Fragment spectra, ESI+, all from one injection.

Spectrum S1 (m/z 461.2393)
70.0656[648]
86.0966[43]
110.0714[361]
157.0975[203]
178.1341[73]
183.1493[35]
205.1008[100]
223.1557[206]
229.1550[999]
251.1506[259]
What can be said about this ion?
Small ions: 157.0975 C7H13N2O2+, 110.0714 C5H8N3+, 70.0656 C4H8N+. Often a marker: 110.0714 (histidine immonium), 70.0656 (proline immonium); isomers are possible. No confident formula. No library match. RT 240 s.

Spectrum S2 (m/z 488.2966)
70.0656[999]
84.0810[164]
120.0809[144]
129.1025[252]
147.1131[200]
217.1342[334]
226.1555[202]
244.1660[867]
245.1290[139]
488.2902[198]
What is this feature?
Small ions: 147.1131 C6H15N2O2+, 129.1025 C6H13N2O+, 120.0809 C8H10N+, 84.0810 C5H10N+, 70.0656 C4H8N+. Often a marker: 84.0810 (lysine or pipecolate immonium), 70.0656 (proline immonium); isomers are possible. No confident formula. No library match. RT 239 s.

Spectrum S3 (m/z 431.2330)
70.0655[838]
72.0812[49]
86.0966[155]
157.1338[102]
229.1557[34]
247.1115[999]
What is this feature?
Fragments: 247.1115 C10H19N2O3S+, 70.0655 C4H8N+. [M+H]+ of C19H34N4O5S; a weak lead is CSCCC(NC(=O)C1CCCN1C(=O)C(CC(C)C)NC(=O)C(C)N)C(=O)O or something close to it. Confidence 0.52. RT 234 s.
Chance of each structure for C19H34N4O5S [M+H]+: CCC(C)C(NC(=O)C(C)N)C(=O)N1CCCC1C(=O)NC(CCSC)C(=O)O (26%) | CSCCC(NC(=O)C1CCCN1C(=O)C(CC(C)C)NC(=O)C(C)N)C(=O)O (16%) | not listed (58%)

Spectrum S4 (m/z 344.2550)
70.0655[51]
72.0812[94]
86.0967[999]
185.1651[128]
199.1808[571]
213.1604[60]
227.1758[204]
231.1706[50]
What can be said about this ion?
Fragments: 199.1808 C11H23N2O+, 86.0967 C5H12N+. [M+H]+ of C17H33N3O4; a weak lead is Leu-Ile-Val, CCC(C)C(NC(=O)C(N)CC(C)C)C(=O)NC(C(=O)O)C(C)C or something close to it. Confidence 0.52. RT 245 s.
Chance of each structure for C17H33N3O4 [M+H]+: Ile-Ile-Val, CCC(C)C(N)C(=O)NC(C(=O)NC(C(=O)O)C(C)C)C(C)CC (18%) | Leu-Ile-Val, CCC(C)C(NC(=O)C(N)CC(C)C)C(=O)NC(C(=O)O)C(C)C (7%) | Ile-Leu-Val, CCC(C)C(N)C(=O)NC(CC(C)C)C(=O)NC(C(=O)O)C(C)C (7%) | Leu-Leu-Val, CC(C)CC(N)C(=O)NC(CC(C)C)C(=O)NC(C(=O)O)C(C)C (5%) | not listed (63%)

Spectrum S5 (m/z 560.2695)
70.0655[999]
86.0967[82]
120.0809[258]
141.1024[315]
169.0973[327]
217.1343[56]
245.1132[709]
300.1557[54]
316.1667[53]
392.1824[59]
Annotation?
Small ions: 169.0973 C8H13N2O2+, 141.1024 C7H13N2O+, 120.0809 C8H10N+, 86.0967 C5H12N+, 70.0655 C4H8N+. Often a marker: 120.0809 (phenylalanine immonium), 70.0655 (proline immonium); isomers are possible. No confident formula. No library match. RT 241 s.

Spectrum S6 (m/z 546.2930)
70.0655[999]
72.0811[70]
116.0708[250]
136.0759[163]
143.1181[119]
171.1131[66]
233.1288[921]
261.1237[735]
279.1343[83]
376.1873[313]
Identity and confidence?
Main product ions: 376.1873 C19H26N3O5+, 261.1237 C14H17N2O3+, 233.1288 C13H17N2O2+, 70.0655 C4H8N+. [M+H]+ of C27H39N5O7; a weak lead is CC(N)C(=O)NC(C(=O)N1CCCC1C(=O)NC(Cc1ccc(O)cc1)C(=O)N1CCCC1C(=O)O)C(C)C or something close to it. Confidence 0.58. RT 244 s.
Chance of each structure for C27H39N5O7 [M+H]+: CC(N)C(=O)NC(C(=O)N1CCCC1C(=O)NC(Cc1ccc(O)cc1)C(=O)N1CCCC1C(=O)O)C(C)C (58%) | not listed (42%)

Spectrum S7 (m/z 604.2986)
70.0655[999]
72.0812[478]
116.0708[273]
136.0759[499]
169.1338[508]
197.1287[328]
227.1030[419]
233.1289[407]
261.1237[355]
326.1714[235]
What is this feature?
Assigned ions: 169.1338 C9H17N2O+, 70.0655 C4H8N+. [M+H]+ of C29H41N5O9; a weak lead is beta-casochemotide-1, CC(C)C(NC(=O)C1CCCN1C(=O)C(N)Cc1ccc(O)cc1)C(=O)NC(CCC(=O)O)C(=O)N1CCCC1C(=O)O or something close to it. Confidence 0.52. RT 232 s.
Chance of each structure for C29H41N5O9 [M+H]+: beta-casochemotide-1, CC(C)C(NC(=O)C1CCCN1C(=O)C(N)Cc1ccc(O)cc1)C(=O)NC(CCC(=O)O)C(=O)N1CCCC1C(=O)O (52%) | not listed (48%)

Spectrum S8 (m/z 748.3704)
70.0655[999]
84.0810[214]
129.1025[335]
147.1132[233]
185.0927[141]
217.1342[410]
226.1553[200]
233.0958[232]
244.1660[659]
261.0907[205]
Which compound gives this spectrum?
Fragment formulas: 244.1660 C11H22N3O3+, 217.1342 C13H17N2O+, 70.0655 C4H8N+. Likely CSCCC(NC(=O)C(N)CCC(=O)O)C(=O)N1CCCC1C(=O)NC(Cc1ccccc1)C(=O)N1CCCC1C(=O)NC(CCCCN)C(=O)O or a close isomer (C35H53N7O9S, [M+H]+). Class: Polypeptides. Confidence 0.76. RT 241 s.
Chance of each structure for C35H53N7O9S [M+H]+: CSCCC(NC(=O)C(N)CCC(=O)O)C(=O)N1CCCC1C(=O)NC(Cc1ccccc1)C(=O)N1CCCC1C(=O)NC(CCCCN)C(=O)O (76%) | not listed (24%)

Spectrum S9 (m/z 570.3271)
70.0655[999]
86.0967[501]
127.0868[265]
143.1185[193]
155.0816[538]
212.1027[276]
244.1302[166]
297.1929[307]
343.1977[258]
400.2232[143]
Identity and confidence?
Fragments: 297.1929 C14H25N4O3+, 155.0816 C7H11N2O2+, 86.0967 C5H12N+, 70.0655 C4H8N+. Best ion formula, uncertain: C25H44N7O8+. Confidence 0.53. RT 251 s.

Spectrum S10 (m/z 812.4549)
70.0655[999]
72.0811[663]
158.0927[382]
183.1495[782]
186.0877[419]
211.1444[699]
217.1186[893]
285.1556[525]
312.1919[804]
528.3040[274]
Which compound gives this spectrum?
Main product ions: 217.1186 C9H17N2O4+, 70.0655 C4H8N+. Best ion formula, uncertain: C36H62N9O12+. Confidence 0.74. RT 239 s.

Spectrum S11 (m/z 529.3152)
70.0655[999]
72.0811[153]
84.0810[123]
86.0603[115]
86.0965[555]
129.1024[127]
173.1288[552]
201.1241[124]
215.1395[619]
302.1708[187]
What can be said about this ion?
Small ions: 173.1288 C8H17N2O2+, 129.1024 C6H13N2O+, 86.0965 C5H12N+, 86.0603 C4H8NO+, 84.0810 C5H10N+, 72.0811 C4H10N+, 70.0655 C4H8N+. Often a marker: 86.0965 (leucine or isoleucine immonium), 70.0655 (proline immonium); isomers are possible. No confident formula. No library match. RT 267 s.

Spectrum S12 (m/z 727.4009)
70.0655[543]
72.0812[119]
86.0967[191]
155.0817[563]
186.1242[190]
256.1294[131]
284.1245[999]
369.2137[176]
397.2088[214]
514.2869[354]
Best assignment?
Peaks explained: 514.2869 C23H40N5O8+, 397.2088 C18H29N4O6+, 284.1245 C12H18N3O5+, 155.0817 C7H11N2O2+, 86.0967 C5H12N+, 70.0655 C4H8N+. Best ion formula, uncertain: C32H55N8O11+. Confidence 0.64. RT 269 s.

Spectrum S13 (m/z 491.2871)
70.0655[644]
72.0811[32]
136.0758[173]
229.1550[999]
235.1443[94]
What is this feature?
Main product ions: 235.1443 C13H19N2O2+, 229.1550 C11H21N2O3+, 136.0758 C8H10NO+, 70.0655 C4H8N+. Best ion formula, uncertain: C25H39N4O6+. Confidence 0.89. RT 259 s.

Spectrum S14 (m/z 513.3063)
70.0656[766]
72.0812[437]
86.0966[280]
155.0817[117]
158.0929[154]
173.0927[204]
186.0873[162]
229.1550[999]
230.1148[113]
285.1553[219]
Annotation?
Assigned ions: 229.1550 C11H21N2O3+, 70.0656 C4H8N+. Best ion formula, uncertain: C23H41N6O7+. Confidence 0.59. RT 232 s.

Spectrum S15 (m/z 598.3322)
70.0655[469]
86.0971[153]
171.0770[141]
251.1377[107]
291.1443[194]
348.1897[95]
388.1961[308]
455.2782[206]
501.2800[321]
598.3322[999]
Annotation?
Peaks explained: 501.2800 C23H38N6NaO5+, 388.1961 C17H27N5NaO4+, 86.0971 C5H12N+, 70.0655 C4H8N+. Ion C28H45N7NaO6+, likely [M+Na]+ of C28H45N7O6; structure open. Confidence 0.87. RT 251 s.
Chance of each structure for C28H45N7O6 [M+Na]+: CC(C)CC(NC(=O)C1CCCN1C(=O)C(CC(C)C)NC(=O)C(N)Cc1cnc[nH]1)C(=O)N1CCCC1C(=O)O (8%) | CCC(C)C(NC(=O)C1CCCN1C(=O)C(NC(=O)C(N)Cc1cnc[nH]1)C(C)CC)C(=O)N1CCCC1C(=O)O (in silico) (4%) | not listed (88%)

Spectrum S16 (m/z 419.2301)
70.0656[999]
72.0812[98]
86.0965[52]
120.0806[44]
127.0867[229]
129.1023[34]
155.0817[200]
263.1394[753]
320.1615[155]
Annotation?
Ion C21H31N4O5+, likely [M+H]+ of C21H30N4O5; structure open. A better scan would help confirm this. Confidence 0.81. RT 263 s.
Chance of each structure for C21H30N4O5 [M+H]+: CC(C)C(N)C(=O)N1CCCC1C(=O)NCC(=O)NC(Cc1ccccc1)C(=O)O (in silico) (18%) | not listed (82%)

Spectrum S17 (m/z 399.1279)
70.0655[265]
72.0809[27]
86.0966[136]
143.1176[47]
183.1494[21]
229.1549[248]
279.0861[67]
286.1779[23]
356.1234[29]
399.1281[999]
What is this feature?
Fragment formulas: 143.1176 C7H15N2O+, 86.0966 C5H12N+, 70.0655 C4H8N+. [M+Na]+ of C17H20N4O6, probably Riboflavin, Cc1cc2nc3c(=O)[nH]c(=O)nc-3n(CC(O)C(O)C(O)CO)c2cc1C. Confidence 0.88. RT 266 s.
Chance of each structure for C17H20N4O6 [M+Na]+: Riboflavin, Cc1cc2nc3c(=O)[nH]c(=O)nc-3n(CC(O)C(O)C(O)CO)c2cc1C (88%) | not listed (12%)

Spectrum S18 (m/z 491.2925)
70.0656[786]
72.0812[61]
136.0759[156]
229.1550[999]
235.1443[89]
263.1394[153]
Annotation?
Small ions: 136.0759 C8H10NO+, 72.0812 C4H10N+, 70.0656 C4H8N+. Often a marker: 136.0759 (tyrosine immonium), 70.0656 (proline immonium); isomers are possible. No confident formula. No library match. RT 255 s.

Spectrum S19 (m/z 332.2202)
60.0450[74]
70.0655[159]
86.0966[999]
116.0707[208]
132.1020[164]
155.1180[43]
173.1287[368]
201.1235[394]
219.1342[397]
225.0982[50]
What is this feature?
Small ions: 173.1287 C8H17N2O2+, 132.1020 C6H14NO2+, 116.0707 C5H10NO2+, 86.0966 C5H12N+, 70.0655 C4H8N+. Often a marker: 86.0966 (leucine or isoleucine immonium), 70.0655 (proline immonium); isomers are possible. No confident formula. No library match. RT 246 s.

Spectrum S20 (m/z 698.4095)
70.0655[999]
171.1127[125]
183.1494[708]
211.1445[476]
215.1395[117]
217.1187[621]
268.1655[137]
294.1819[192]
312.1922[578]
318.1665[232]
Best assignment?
Fragment formulas: 183.1494 C10H19N2O+, 70.0655 C4H8N+. Ion C32H56N7O10+, likely [M+H]+ of C32H55N7O10; structure open. Confidence 0.84. RT 230 s.

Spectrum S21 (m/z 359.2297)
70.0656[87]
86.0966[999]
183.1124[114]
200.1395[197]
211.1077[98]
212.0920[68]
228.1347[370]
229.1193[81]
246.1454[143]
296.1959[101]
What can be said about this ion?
Fragment formulas: 228.1347 C10H18N3O3+, 86.0966 C5H12N+. [M+H]+ of C16H30N4O5; a weak lead is Leu-Asn-Ile, CCC(C)C(NC(=O)C(CC(N)=O)NC(=O)C(N)CC(C)C)C(=O)O or something close to it. Confidence 0.52. RT 230 s.
Chance of each structure for C16H30N4O5 [M+H]+: Leu-Asn-Ile, CCC(C)C(NC(=O)C(CC(N)=O)NC(=O)C(N)CC(C)C)C(=O)O (17%) | Ile-Asn-Ile, CCC(C)C(N)C(=O)NC(CC(N)=O)C(=O)NC(C(=O)O)C(C)CC (12%) | Ile-Asn-Leu, CCC(C)C(N)C(=O)NC(CC(N)=O)C(=O)NC(CC(C)C)C(=O)O (7%) | Leu-Asn-Leu, CC(C)CC(N)C(=O)NC(CC(N)=O)C(=O)NC(CC(C)C)C(=O)O (6%) | not listed (58%)

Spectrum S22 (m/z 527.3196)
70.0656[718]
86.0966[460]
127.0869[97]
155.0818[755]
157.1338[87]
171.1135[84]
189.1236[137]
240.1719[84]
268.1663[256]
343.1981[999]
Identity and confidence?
Peaks explained: 343.1981 C15H27N4O5+, 155.0818 C7H11N2O2+. Ion C24H43N6O7+, likely [M+H]+ of C24H42N6O7; structure open. Confidence 0.84. RT 265 s.

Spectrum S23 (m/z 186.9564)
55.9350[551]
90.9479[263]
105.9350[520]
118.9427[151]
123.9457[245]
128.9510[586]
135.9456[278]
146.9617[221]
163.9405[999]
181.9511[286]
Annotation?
Likely inorganic or metal-containing ion. Confidence 0.80. RT 230 s.

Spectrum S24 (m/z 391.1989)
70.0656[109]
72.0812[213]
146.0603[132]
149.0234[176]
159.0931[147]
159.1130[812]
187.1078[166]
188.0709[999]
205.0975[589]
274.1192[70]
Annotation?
[M+H]+ of C19H26N4O5; a weak lead is CC(C)C(NC(=O)C(N)CO)C(=O)NC(Cc1c[nH]c2ccccc12)C(=O)O or something close to it. Confidence 0.53. RT 243 s.
Chance of each structure for C19H26N4O5 [M+H]+: CC(C)C(N)C(=O)NC(CO)C(=O)NC(Cc1c[nH]c2ccccc12)C(=O)O (21%) | CC(C)C(NC(=O)C(N)CO)C(=O)NC(Cc1c[nH]c2ccccc12)C(=O)O (3%) | not listed (76%)

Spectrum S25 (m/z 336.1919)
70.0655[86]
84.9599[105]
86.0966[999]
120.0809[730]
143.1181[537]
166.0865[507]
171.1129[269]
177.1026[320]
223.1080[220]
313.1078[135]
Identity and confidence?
Fragments: 143.1181 C7H15N2O+, 120.0809 C8H10N+, 86.0966 C5H12N+. [M+H]+ of C17H25N3O4; a weak lead is Ile-Gly-Phe, CCC(C)C(N)C(=O)NCC(=O)NC(Cc1ccccc1)C(=O)O or something close to it. Confidence 0.58. RT 262 s.
Chance of each structure for C17H25N3O4 [M+H]+: Ile-Gly-Phe, CCC(C)C(N)C(=O)NCC(=O)NC(Cc1ccccc1)C(=O)O (58%) | Leu-Gly-Phe, CC(C)CC(N)C(=O)NCC(=O)NC(Cc1ccccc1)C(=O)O (15%) | not listed (27%)

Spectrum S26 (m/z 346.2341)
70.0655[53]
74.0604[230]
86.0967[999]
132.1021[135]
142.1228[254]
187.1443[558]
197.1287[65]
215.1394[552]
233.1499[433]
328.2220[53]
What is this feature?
Fragment formulas: 215.1394 C10H19N2O3+, 187.1443 C9H19N2O2+, 86.0967 C5H12N+. [M+H]+ of C16H31N3O5; a weak lead is Thr-Leu-Ile, CCC(C)C(NC(=O)C(CC(C)C)NC(=O)C(N)C(C)O)C(=O)O or something close to it. Confidence 0.52. RT 241 s.
Chance of each structure for C16H31N3O5 [M+H]+: Thr-Ile-Ile, CCC(C)C(NC(=O)C(NC(=O)C(N)C(C)O)C(C)CC)C(=O)O (13%) | Thr-Ile-Leu, CCC(C)C(NC(=O)C(N)C(C)O)C(=O)NC(CC(C)C)C(=O)O (7%) | Thr-Leu-Ile, CCC(C)C(NC(=O)C(CC(C)C)NC(=O)C(N)C(C)O)C(=O)O (5%) | not listed (75%)

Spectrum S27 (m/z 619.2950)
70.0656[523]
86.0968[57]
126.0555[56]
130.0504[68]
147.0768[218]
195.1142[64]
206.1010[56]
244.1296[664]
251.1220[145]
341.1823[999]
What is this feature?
Small ions: 147.0768 C5H11N2O3+, 130.0504 C5H8NO3+, 126.0555 C6H8NO2+, 86.0968 C5H12N+, 70.0656 C4H8N+. Often a marker: 70.0656 (proline immonium); isomers are possible. No confident formula. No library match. RT 267 s.

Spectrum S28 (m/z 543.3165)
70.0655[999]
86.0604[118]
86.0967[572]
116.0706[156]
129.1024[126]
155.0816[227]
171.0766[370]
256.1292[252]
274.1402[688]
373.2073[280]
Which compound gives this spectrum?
Best ion formula, uncertain: C24H43N6O8+. A better scan would help confirm this. Confidence 0.52. RT 261 s.

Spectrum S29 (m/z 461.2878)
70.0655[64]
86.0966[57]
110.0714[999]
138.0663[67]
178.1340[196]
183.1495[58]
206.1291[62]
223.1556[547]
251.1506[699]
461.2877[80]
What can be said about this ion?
Small ions: 138.0663 C6H8N3O+, 110.0714 C5H8N3+, 86.0966 C5H12N+, 70.0655 C4H8N+. Often a marker: 110.0714 (histidine immonium); isomers are possible. Candidate ion formulas, none certain: C23H37N6O4+, score 0.30. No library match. RT 250 s.

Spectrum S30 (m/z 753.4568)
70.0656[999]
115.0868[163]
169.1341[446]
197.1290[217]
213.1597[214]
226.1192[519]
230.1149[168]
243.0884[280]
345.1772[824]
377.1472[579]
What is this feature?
Small ions: 169.1341 C9H17N2O+, 115.0868 C5H11N2O+, 70.0656 C4H8N+. Often a marker: 70.0656 (proline immonium); isomers are possible. No confident formula. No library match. RT 264 s.

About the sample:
Species: Slackia equolifaciens
Mass spectrometer: Q Exactive
Run details: time: 120 h; extract: methanol-water (1:1); method: C18 reverse phase, positive mode, Q Exactive; setting: anaerobic culture; medium: diluted BHI (5x) with added chemical compounds
Dataset: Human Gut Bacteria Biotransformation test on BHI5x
